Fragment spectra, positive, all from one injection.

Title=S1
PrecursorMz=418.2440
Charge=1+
83.1062, Intensität 1
115.9304, Intensität 2
116.8834, Intensität 1
119.0856, Intensität 2
147.1172, Intensität 10 "C11H15+"
157.1014, Intensität 3
159.1172, Intensität 2
175.1120, Intensität 30 "C12H15O+"
177.0906, Intensität 2
185.0967, Intensität 2
203.1069, Intensität 100 "C13H15O2+"
207.1381, Intensität 5 "C13H19O2+"
213.0906, Intensität 2
217.1225, Intensität 3
221.1175, Intensität 4 "C13H17O3+"
231.1017, Intensität 19
231.1386, Intensität 5
235.1333, Intensität 30
245.1177, Intensität 3
249.1112, Intensität 2
249.1491, Intensität 18
253.1427, Intensität 3
263.1283, Intensität 56
277.1439, Intensität 55
281.1752, Intensität 18 "C16H25O4+"
295.1553, Intensität 5
309.1704, Intensität 23 "C17H25O5+"
341.1965, Intensität 25 "C18H29O6+ (loss of C2H7NO2)"
369.1932, Intensität 14
Likely formula C20H32O8 ([M+NH4]+, ion C20H36NO8+). Retention time: 5.8 min.

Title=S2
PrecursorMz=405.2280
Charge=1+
69.0338, Intensität 16 "C4H5O+"
105.0703, Intensität 11 "C8H9+"
113.0594, Intensität 7 "C6H9O2+"
139.0758, Intensität 10 "C8H11O2+"
143.0854, Intensität 16 "C11H11+"
155.0858, Intensität 9 "C12H11+"
156.0950, Intensität 4
169.1009, Intensität 4 "C13H13+"
171.0812, Intensität 6 "C12H11O+"
171.1169, Intensität 4 "C13H15+"
183.0806, Intensität 9 "C13H11O+"
183.1168, Intensität 6 "C14H15+"
185.0959, Intensität 4 "C13H13O+"
193.1018, Intensität 6 "C15H13+"
195.1180, Intensität 5 "C15H15+"
207.1170, Intensität 21 "C16H15+"
221.1325, Intensität 4
225.1646, Intensität 5 "C17H21+"
235.1490, Intensität 28
237.1646, Intensität 5 "C18H21+"
239.1081, Intensität 3
239.1435, Intensität 4 "C17H19O+"
253.1592, Intensität 36 "C18H21O+"
263.1432, Intensität 41
267.1389, Intensität 6
279.1352, Intensität 5
281.1245, Intensität 7
281.1541, Intensität 100
291.1376, Intensität 6 "C20H19O2+"
295.1685, Intensität 9
309.1483, Intensität 17 "C20H21O3+ (loss of C3H12O3)"
311.1386, Intensität 3
313.1813, Intensität 17 "C20H25O3+ (loss of C3H8O3)"
323.1652, Intensität 8 "C21H23O3+ (loss of C2H10O3)"
341.1755, Intensität 88 "C21H25O4+ (loss of C2H8O2)"
387.2510, Intensität 21
Likely formula C23H32O6 ([M+H]+, ion C23H33O6+). Retention time: 6.6 min.

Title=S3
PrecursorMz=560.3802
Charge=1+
57.0705, Intensität 7 "C4H9+"
59.0498, Intensität 3
68.0672, Intensität 2
71.0860, Intensität 28 "C5H11+"
76.9615, Intensität 3
81.9100, Intensität 2
85.1014, Intensität 16 "C6H13+"
87.0443, Intensität 54 "C4H7O2+"
89.0598, Intensität 16 "C4H9O2+"
103.0392, Intensität 100 "C4H7O3+"
121.0651, Intensität 20 "C8H9O+"
127.1385, Intensität 3
131.0706, Intensität 31 "C6H11O3+"
133.0863, Intensität 11 "C6H13O3+"
135.0805, Intensität 10 "C9H11O+"
147.0654, Intensität 12 "C6H11O4+"
147.0809, Intensität 4
161.0966, Intensität 3
165.0912, Intensität 14 "C10H13O2+"
175.0967, Intensität 15 "C8H15O4+"
179.1066, Intensität 6 "C11H15O2+"
191.0919, Intensität 5 "C8H15O5+"
209.1182, Intensität 6 "C12H17O3+"
221.1185, Intensität 5 "C13H17O3+"
235.1186, Intensität 3
247.2065, Intensität 15 "C17H27O+"
265.1445, Intensität 3
278.1829, Intensität 3
285.1707, Intensität 9 "C15H25O5+"
291.2337, Intensität 19
312.7594, Intensität 3
335.2566, Intensität 4
353.0033, Intensität 3
414.9094, Intensität 3
417.2130, Intensität 8 "C20H33O9+"
524.4705, Intensität 3
Tentatively CCCCCCCCCc1ccc(OCCOCCOCCOCCOCCOCCOCC(=O)O)cc1 or a related isomer (C29H50O9, [M+NH4]+). Retention time: 6.9 min.
Chance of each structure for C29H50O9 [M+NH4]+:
CCCCCCCCCc1ccc(OCCOCCOCCOCCOCCOCCOCC(=O)O)cc1 36%
CCC(C)CCC(CC)c1ccc(OCCOCCOCCOCCOCCOCCOCC(=O)O)cc1 8%
other 56%

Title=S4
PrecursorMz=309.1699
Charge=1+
69.0339, Intensität 3
69.0704, Intensität 1
105.0701, Intensität 2
107.0857, Intensität 1
119.0854, Intensität 3
131.0857, Intensität 3
133.1014, Intensität 1
135.0803, Intensität 1
142.0779, Intensität 1
147.0806, Intensität 2
147.1170, Intensität 10 "C11H15+"
157.1015, Intensität 9 "C12H13+"
159.1172, Intensität 4 "C12H15+"
161.0965, Intensität 4 "C11H13O+"
175.0775, Intensität 3
175.1120, Intensität 53 "C12H15O+"
185.0965, Intensität 7
203.1069, Intensität 100 "C13H15O2+"
213.0919, Intensität 2
217.1225, Intensität 2
221.1178, Intensität 1
231.1021, Intensität 13 "C14H15O3+ (loss of C3H10O2)"
231.1369, Intensität 4
235.1334, Intensität 5 "C14H19O3+ (loss of C3H6O2)"
249.1489, Intensität 9 "C15H21O3+ (loss of C2H4O2)"
263.1281, Intensität 20 "C15H19O4+ (loss of C2H6O)"
277.1437, Intensität 13 "C16H21O4+ (loss of CH4O)"
Likely formula C17H24O5 ([M+H]+, ion C17H25O5+). Retention time: 5.8 min.

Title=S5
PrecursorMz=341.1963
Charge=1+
69.0340, Intensität 3
69.0703, Intensität 2
105.0700, Intensität 2
113.0598, Intensität 2
119.0857, Intensität 5 "C9H11+"
121.1010, Intensität 1
129.0911, Intensität 1
131.0856, Intensität 3
133.1015, Intensität 2
147.0806, Intensität 2
147.1170, Intensität 19 "C11H15+"
157.1014, Intensität 7 "C12H13+"
159.1170, Intensität 3
161.0965, Intensität 2
175.0777, Intensität 2
175.1120, Intensität 47 "C12H15O+"
177.0912, Intensität 2
185.0962, Intensität 6 "C13H13O+"
203.1069, Intensität 100
207.1383, Intensität 4
213.0914, Intensität 2
217.1225, Intensität 2
221.1179, Intensität 6 "C13H17O3+"
221.1521, Intensität 1
231.1020, Intensität 14
231.1372, Intensität 4
235.1333, Intensität 15 "C14H19O3+"
245.1167, Intensität 1
249.1489, Intensität 12 "C15H21O3+ (loss of C3H8O3)"
253.1436, Intensität 1
263.1281, Intensität 20 "C15H19O4+ (loss of C3H10O2)"
277.1440, Intensität 19 "C16H21O4+ (loss of C2H8O2)"
281.1747, Intensität 4
309.1703, Intensität 1
Likely formula C18H28O6 ([M+H]+, ion C18H29O6+). Retention time: 5.8 min.

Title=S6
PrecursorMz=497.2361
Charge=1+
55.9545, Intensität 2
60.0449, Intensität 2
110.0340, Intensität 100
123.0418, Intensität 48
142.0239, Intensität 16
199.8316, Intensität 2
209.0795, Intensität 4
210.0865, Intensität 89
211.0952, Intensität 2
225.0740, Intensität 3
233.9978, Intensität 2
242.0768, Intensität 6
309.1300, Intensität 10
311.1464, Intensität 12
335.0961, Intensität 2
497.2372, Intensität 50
Unassigned. Retention time: 5.7 min.

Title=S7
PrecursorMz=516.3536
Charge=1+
57.0705, Intensität 18 "C4H9+"
59.0498, Intensität 7 "C3H7O+"
71.0859, Intensität 42 "C5H11+"
85.1014, Intensität 20 "C6H13+"
87.0443, Intensität 57 "C4H7O2+"
89.0600, Intensität 23
103.0392, Intensität 100 "C4H7O3+"
121.0650, Intensität 29 "C8H9O+"
121.1017, Intensität 3
131.0705, Intensität 36 "C6H11O3+"
133.0867, Intensität 11
135.0807, Intensität 22 "C9H11O+"
147.0655, Intensität 5 "C6H11O4+"
147.0815, Intensität 4
149.0968, Intensität 5 "C10H13O+"
161.0977, Intensität 3
161.1100, Intensität 3
165.0915, Intensität 23 "C10H13O2+"
167.1089, Intensität 3
175.0973, Intensität 5 "C8H15O4+"
177.0913, Intensität 5 "C11H13O2+"
179.1072, Intensität 13 "C11H15O2+"
191.0924, Intensität 4
209.1185, Intensität 10 "C12H17O3+"
221.1186, Intensität 8 "C13H17O3+"
223.1352, Intensität 3
240.2750, Intensität 3
241.1439, Intensität 15 "C13H21O4+"
247.2077, Intensität 9
291.2340, Intensität 10
296.2235, Intensität 3
309.1710, Intensität 4
373.1862, Intensität 15 "C18H29O8+"
405.8666, Intensität 3
459.4504, Intensität 3
483.4870, Intensität 3
Tentatively CCCCCCCCCc1ccc(OCCOCCOCCOCCOCCOCC(=O)O)cc1 or a related isomer (C27H46O8, [M+NH4]+). Retention time: 6.8 min.
Chance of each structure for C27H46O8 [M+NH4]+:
CCCCCCCCCc1ccc(OCCOCCOCCOCCOCCOCC(=O)O)cc1 42%
CCC(C)CCC(CC)c1ccc(OCCOCCOCCOCCOCCOCC(=O)O)cc1 8%
other 50%

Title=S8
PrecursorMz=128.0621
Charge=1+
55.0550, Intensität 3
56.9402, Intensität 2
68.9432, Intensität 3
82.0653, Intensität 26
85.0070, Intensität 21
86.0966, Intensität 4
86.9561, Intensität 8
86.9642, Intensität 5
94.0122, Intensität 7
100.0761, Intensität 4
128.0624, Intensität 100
Unassigned. Retention time: 6.1 min.

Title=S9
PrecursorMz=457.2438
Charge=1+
69.0343, Intensität 5 "C4H5O+"
96.0487, Intensität 5
135.0809, Intensität 7 "C9H11O+"
139.0748, Intensität 6 "C8H11O2+"
147.8965, Intensität 6
171.1169, Intensität 12 "C13H15+"
203.1063, Intensität 6 "C13H15O2+"
203.1444, Intensität 10
210.1838, Intensität 6
217.1587, Intensität 11 "C15H21O+"
220.0680, Intensität 6
227.1438, Intensität 20 "C16H19O+"
231.1391, Intensität 20 "C15H19O2+"
245.1540, Intensität 70 "C16H21O2+"
259.1328, Intensität 10
259.1668, Intensität 6
263.1666, Intensität 6
273.1484, Intensität 38
277.1800, Intensität 33 "C17H25O3+"
291.1606, Intensität 18
305.1752, Intensität 100 "C18H25O4+"
333.1702, Intensität 29
337.2013, Intensität 23 "C19H29O5+"
347.1837, Intensität 25
365.1974, Intensität 31 "C20H29O6+ (loss of C3H8O3)"
385.1183, Intensität 6
Best ion formula, uncertain: C23H37O9+. Retention time: 6.0 min.

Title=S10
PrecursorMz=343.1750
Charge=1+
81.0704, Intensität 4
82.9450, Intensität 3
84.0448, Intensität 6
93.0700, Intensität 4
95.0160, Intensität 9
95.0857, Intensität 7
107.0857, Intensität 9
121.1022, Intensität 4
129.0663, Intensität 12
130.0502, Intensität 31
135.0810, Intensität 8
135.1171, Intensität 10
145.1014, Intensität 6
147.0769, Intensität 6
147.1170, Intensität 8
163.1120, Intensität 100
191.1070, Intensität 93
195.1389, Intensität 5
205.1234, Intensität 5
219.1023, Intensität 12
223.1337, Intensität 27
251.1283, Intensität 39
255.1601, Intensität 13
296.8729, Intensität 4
Neutral losses: C6H12O6 to 163.1120. By mass alone: 163.1120 C11H15O+, 147.1170 C11H15+, 147.0769 C5H11N2O3+, 145.1014 C11H13+, 135.1171 C10H15+, 135.0810 C9H11O+, 130.0502 C5H8NO3+, 129.0663 C5H9N2O2+, 107.0857 C8H11+, 95.0857 C7H11+, 84.0448 C4H6NO+. Candidate ion formulas, none certain: C17H27O7+ (71% of fragment height). Retention time: 5.6 min.

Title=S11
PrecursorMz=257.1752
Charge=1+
57.0340, Intensität 1
57.0704, Intensität 2
74.0969, Intensität 3
81.0703, Intensität 4 "C6H9+"
84.0811, Intensität 4
85.0652, Intensität 2
91.0545, Intensität 1
93.0704, Intensität 1
95.0858, Intensität 8 "C7H11+"
102.0913, Intensität 3
103.0949, Intensität 2
105.0336, Intensität 3
105.0701, Intensität 2
107.0860, Intensität 6 "C8H11+"
109.0652, Intensität 2
109.1012, Intensität 9 "C8H13+"
119.0857, Intensität 5 "C9H11+"
121.1015, Intensität 2
123.0803, Intensität 5 "C8H11O+"
123.1170, Intensität 6 "C9H15+"
129.0912, Intensität 1
133.1016, Intensität 1
137.0963, Intensität 4 "C9H13O+"
137.1327, Intensität 39 "C10H17+"
140.0684, Intensität 57
141.0909, Intensität 1
147.1170, Intensität 20 "C11H15+"
151.1122, Intensität 3
165.1277, Intensität 100 "C11H17O+ (loss of C3H8O3)"
173.0602, Intensität 5
175.1113, Intensität 3
193.1227, Intensität 88 "C12H17O2+ (loss of C2H8O2)"
197.1539, Intensität 43 "C12H21O2+ (loss of C2H4O2)"
207.1384, Intensität 14 "C13H19O2+ (loss of CH6O2)"
225.1488, Intensität 12 "C13H21O3+ (loss of CH4O)"
257.1763, Intensität 3 "C14H25O4+ (precursor)"
Likely formula C14H24O4 ([M+H]+, ion C14H25O4+). Retention time: 5.6 min.

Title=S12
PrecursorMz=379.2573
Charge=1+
55.0553, Intensität 1 "C4H7+"
123.0528, Intensität 3 "C4H8N2NaO+"
129.0663, Intensität 2 "C5H9N2O2+"
130.0505, Intensität 2 "C5H8NO3+"
140.8461, Intensität 2
151.0480, Intensität 12 "C5H8N2NaO2+"
152.0322, Intensität 8 "C5H7NNaO3+"
156.1447, Intensität 2
169.0585, Intensität 14 "C5H10N2NaO3+"
210.9590, Intensität 2
228.9698, Intensität 3
347.8983, Intensität 2
361.1390, Intensität 2
362.2296, Intensität 5
370.3621, Intensität 2
379.2570, Intensität 100 "C19H36N2NaO4+ (precursor)"
Tentatively Gln-C14:0, CCCCCCCCCCCCCC(=O)NC(CCC(N)=O)C(=O)O or a related isomer (C19H36N2O4, [M+Na]+). Likely class: Carboxylic acids and derivatives. This scan alone may not settle the call. Retention time: 6.0 min.
Chance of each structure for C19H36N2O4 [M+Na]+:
Gln-C14:0, CCCCCCCCCCCCCC(=O)NC(CCC(N)=O)C(=O)O 29%
other 71%

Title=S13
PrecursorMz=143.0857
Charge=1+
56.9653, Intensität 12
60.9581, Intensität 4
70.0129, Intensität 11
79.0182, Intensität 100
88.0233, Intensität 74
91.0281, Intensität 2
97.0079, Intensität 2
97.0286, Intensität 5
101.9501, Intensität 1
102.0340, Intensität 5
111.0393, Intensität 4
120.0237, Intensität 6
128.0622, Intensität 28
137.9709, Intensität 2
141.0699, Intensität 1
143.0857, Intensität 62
Best ion formula, uncertain: C11H11+. May be an in-source fragment. Much of the strong signal is not assigned to this ion. Retention time: 6.1 min.

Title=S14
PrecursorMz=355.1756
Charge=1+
55.0187, Intensität 12 "C3H3O+"
55.0551, Intensität 7 "C4H7+"
57.0707, Intensität 4 "C4H9+"
69.0706, Intensität 16 "C5H9+"
81.0702, Intensität 7 "C6H9+"
83.0606, Intensität 24
83.0860, Intensität 18 "C6H11+"
84.0446, Intensität 32
95.0862, Intensität 5 "C7H11+"
97.0648, Intensität 5 "C6H9O+"
97.1015, Intensität 11 "C7H13+"
101.0714, Intensität 19
105.0703, Intensität 7 "C8H9+"
107.0856, Intensität 6 "C8H11+"
109.1014, Intensität 6 "C8H13+"
129.0660, Intensität 79
130.0503, Intensität 22
133.1017, Intensität 15 "C10H13+"
135.1178, Intensität 5 "C10H15+"
143.0859, Intensität 7 "C11H11+"
145.1016, Intensität 6 "C11H13+"
147.0779, Intensität 5
161.0962, Intensität 49 "C11H13O+"
189.0912, Intensität 100 "C12H13O2+"
193.1242, Intensität 5
203.1071, Intensität 9 "C13H15O2+"
207.1026, Intensität 13 "C12H15O3+"
209.1900, Intensität 35 "C14H25O+"
217.0867, Intensität 10
221.1185, Intensität 16 "C13H17O3+"
226.2180, Intensität 18
235.1330, Intensität 24 "C14H19O3+"
249.1121, Intensität 11 "C14H17O4+"
263.1279, Intensität 21 "C15H19O4+ (loss of C3H8O3)"
267.1598, Intensität 9 "C15H23O4+ (loss of C3H4O3)"
337.0989, Intensität 17
Best ion formula, uncertain: C18H27O7+. Retention time: 5.9 min.

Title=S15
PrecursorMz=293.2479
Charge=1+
55.0548, Intensität 8 "C4H7+"
56.9654, Intensität 9
57.0704, Intensität 5 "C4H9+"
67.0547, Intensität 12 "C5H7+"
69.0704, Intensität 18 "C5H9+"
71.0860, Intensität 5 "C5H11+"
81.0702, Intensität 46 "C6H9+"
83.0859, Intensität 14 "C6H11+"
93.0700, Intensität 11 "C7H9+"
95.0857, Intensität 100 "C7H11+"
97.1015, Intensität 12 "C7H13+"
107.0856, Intensität 27 "C8H11+"
109.1014, Intensität 82 "C8H13+"
119.0857, Intensität 5 "C9H11+"
121.1014, Intensität 29 "C9H13+"
123.1171, Intensität 52 "C9H15+"
133.1014, Intensität 5 "C10H13+"
135.1172, Intensität 24 "C10H15+"
137.1329, Intensität 28 "C10H17+"
149.1326, Intensität 16 "C11H17+"
151.1484, Intensität 9 "C11H19+"
161.1328, Intensität 4 "C12H17+"
163.1122, Intensität 12 "C11H15O+"
163.1486, Intensität 11 "C12H19+"
177.1273, Intensität 5 "C12H17O+"
177.1634, Intensität 7 "C13H21+"
181.1227, Intensität 7 "C11H17O2+"
191.1438, Intensität 6 "C13H19O+"
195.1381, Intensität 5 "C12H19O2+ (loss of C7H14)"
209.1542, Intensität 8 "C13H21O2+ (loss of C6H12)"
219.1753, Intensität 5 "C15H23O+ (loss of C4H10O)"
219.2113, Intensität 14 "C16H27+ (loss of C3H6O2)"
223.1696, Intensität 9 "C14H23O2+ (loss of C5H10)"
237.1850, Intensität 6 "C15H25O2+ (loss of C4H8)"
275.2375, Intensität 12 "C19H31O+ (loss of H2O)"
293.2485, Intensität 40 "C19H33O2+ (precursor)"
Tentatively the lipid FA 18:3 methyl ester (C19H32O2, [M+H]+). Retention time: 7.7 min.

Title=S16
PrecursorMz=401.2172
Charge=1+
69.0340, Intensität 5 "C4H5O+"
88.8961, Intensität 2
113.0599, Intensität 3
119.0858, Intensität 2
147.1171, Intensität 12 "C11H15+"
157.1011, Intensität 4 "C12H13+"
159.1173, Intensität 3
175.1120, Intensität 43 "C12H15O+"
185.0959, Intensität 3
203.1069, Intensität 100 "C13H15O2+"
207.1383, Intensität 3
217.1232, Intensität 3
221.1184, Intensität 4
231.1022, Intensität 15
231.1385, Intensität 3
235.1330, Intensität 20 "C14H19O3+"
249.1489, Intensität 15 "C15H21O3+"
253.1440, Intensität 2
263.1283, Intensität 43
277.1440, Intensität 44
280.6941, Intensität 3
281.1742, Intensität 11
309.1695, Intensität 11 "C17H25O5+ (loss of C3H8O3)"
341.1965, Intensität 5 "C18H29O6+ (loss of C2H4O2)"
Likely formula C20H32O8 ([M+H]+, ion C20H33O8+). Retention time: 5.8 min.

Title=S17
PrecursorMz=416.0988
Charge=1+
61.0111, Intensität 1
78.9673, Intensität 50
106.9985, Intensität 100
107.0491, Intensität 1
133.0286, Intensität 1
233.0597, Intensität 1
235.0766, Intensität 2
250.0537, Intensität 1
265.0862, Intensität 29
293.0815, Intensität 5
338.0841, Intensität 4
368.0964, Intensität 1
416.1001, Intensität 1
Candidate ion formulas, none certain: C21H22NO4S2+ (96% of fragment height). Top candidate: [M+H]+ of C21H21NO4S2. If C21H22NO4S2+: fragment formulas: 293.0815 C18H13O4+, 265.0862 C17H13O3+, 106.9985 C3H7S2+, 78.9673 CH3S2+. Retention time: 6.2 min.

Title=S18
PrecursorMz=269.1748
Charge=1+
55.0550, Intensität 1
69.0342, Intensität 3
69.0706, Intensität 2
81.0703, Intensität 1
83.0860, Intensität 1
90.0208, Intensität 1
93.0700, Intensität 7 "C7H9+"
95.0860, Intensität 2
105.0704, Intensität 2
107.0858, Intensität 8 "C8H11+"
109.1017, Intensität 1
111.0816, Intensität 1
113.0607, Intensität 1
119.0860, Intensität 5 "C9H11+"
121.0651, Intensität 3
121.1013, Intensität 28 "C9H13+"
123.0810, Intensität 2
129.0548, Intensität 2
133.1014, Intensität 2
135.0811, Intensität 4 "C9H11O+"
135.1175, Intensität 3
145.1021, Intensität 1
149.0964, Intensität 13 "C10H13O+"
149.1327, Intensität 18 "C11H17+"
159.1170, Intensität 9 "C12H15+"
161.0975, Intensität 1
163.1120, Intensität 5 "C11H15O+"
167.1080, Intensität 1
177.1277, Intensität 100 "C12H17O+ (loss of C3H8O3)"
187.1131, Intensität 2
191.1075, Intensität 2
205.1227, Intensität 32 "C13H17O2+ (loss of C2H8O2)"
209.1546, Intensität 4 "C13H21O2+ (loss of C2H4O2)"
215.1818, Intensität 1
219.1393, Intensität 2
237.1502, Intensität 5
Likely formula C15H24O4 ([M+H]+, ion C15H25O4+). Retention time: 5.5 min.

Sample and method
Species named by the depositors: Bacteria
Acquired on: Q Exactive
Run details: strain: JB182; treatment: iron added
Project: Cheese culture extracts 20190516
Tags: cheese, bacteria, siderophore
Repository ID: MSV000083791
